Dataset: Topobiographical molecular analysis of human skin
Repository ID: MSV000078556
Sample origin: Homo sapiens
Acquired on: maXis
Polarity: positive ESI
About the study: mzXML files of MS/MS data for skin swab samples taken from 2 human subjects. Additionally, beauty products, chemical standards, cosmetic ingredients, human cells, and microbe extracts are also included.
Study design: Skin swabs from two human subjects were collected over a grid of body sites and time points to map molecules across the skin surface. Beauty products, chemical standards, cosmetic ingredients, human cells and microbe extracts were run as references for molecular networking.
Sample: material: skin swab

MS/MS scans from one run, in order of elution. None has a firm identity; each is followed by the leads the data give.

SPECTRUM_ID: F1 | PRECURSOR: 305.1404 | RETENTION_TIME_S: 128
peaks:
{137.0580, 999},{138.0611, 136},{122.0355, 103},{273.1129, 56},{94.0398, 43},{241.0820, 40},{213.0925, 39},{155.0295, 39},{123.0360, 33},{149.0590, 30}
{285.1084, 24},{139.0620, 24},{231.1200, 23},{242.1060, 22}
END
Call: Tentative composition C17H21O5+. (p = 0.58).
Peak assignments: m/z 137.0580 C8H9O2+ | m/z 241.0820 C15H13O3+ (C2H8O2 lost) | m/z 273.1129 C16H17O4+ (CH4O lost)

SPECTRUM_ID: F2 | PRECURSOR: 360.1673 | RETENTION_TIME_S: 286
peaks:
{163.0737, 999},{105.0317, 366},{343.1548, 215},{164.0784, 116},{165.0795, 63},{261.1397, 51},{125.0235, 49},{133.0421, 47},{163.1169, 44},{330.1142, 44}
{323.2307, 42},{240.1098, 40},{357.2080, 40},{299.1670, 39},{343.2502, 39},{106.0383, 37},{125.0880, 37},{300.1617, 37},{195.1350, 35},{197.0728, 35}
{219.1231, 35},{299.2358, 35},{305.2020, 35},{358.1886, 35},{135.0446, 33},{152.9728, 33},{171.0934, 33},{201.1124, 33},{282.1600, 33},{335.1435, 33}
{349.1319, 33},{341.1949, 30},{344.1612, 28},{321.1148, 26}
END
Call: Ion C16H26NO8+, likely [M+NH4]+ of C16H22O8; structure open. A better scan would help confirm this. (p = 0.78).
Peak assignments: m/z 105.0317 C7H5O+ | m/z 125.0235 C6H5O3+ | m/z 163.0737 C10H11O2+ | m/z 330.1142 C14H20NO8+ (C2H6 lost)

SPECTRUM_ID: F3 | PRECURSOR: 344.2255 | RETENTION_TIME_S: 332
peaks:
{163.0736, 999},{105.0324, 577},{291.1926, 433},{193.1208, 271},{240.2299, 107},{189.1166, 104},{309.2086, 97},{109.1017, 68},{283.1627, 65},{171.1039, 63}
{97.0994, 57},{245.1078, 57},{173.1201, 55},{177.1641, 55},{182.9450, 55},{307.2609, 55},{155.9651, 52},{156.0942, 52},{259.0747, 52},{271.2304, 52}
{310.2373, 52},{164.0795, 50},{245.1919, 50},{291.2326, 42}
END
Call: [M+NH4]+ of C14H30O8, probably heptaethylene glycol, OCCOCCOCCOCCOCCOCCOCCO. A better scan would help confirm this. (p = 0.85).
Ranked candidates for C14H30O8 [M+NH4]+: heptaethylene glycol, OCCOCCOCCOCCOCCOCCOCCO: 85% | other: 15%
Peak assignments: m/z 97.0994 C7H13+ | m/z 105.0324 C7H5O+ | m/z 109.1017 C8H13+ | m/z 163.0736 C10H11O2+ | m/z 177.1641 C13H21+

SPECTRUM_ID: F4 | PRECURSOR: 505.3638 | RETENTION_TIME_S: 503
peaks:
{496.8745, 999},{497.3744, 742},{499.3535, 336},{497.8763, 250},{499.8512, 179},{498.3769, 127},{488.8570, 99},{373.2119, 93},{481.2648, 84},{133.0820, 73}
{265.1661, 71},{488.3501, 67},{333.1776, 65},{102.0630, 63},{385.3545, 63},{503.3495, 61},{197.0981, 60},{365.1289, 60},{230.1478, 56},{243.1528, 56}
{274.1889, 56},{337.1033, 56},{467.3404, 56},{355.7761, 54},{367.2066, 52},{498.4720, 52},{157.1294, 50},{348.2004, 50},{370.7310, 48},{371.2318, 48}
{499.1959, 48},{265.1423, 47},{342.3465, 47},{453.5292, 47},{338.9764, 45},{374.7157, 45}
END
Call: Tentative composition C29H49N2O5+. This ion alone may not settle the call. Some main peaks are unassigned, so the spectrum may be mixed.

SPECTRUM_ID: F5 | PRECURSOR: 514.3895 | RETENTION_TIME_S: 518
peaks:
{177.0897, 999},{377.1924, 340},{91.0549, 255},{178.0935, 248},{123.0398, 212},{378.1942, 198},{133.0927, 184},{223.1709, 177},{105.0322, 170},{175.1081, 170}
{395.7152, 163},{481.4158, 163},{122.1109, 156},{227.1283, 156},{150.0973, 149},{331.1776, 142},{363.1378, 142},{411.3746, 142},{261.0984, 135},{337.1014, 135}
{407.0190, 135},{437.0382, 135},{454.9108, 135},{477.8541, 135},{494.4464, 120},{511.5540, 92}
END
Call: Tentative composition C32H52NO4+.
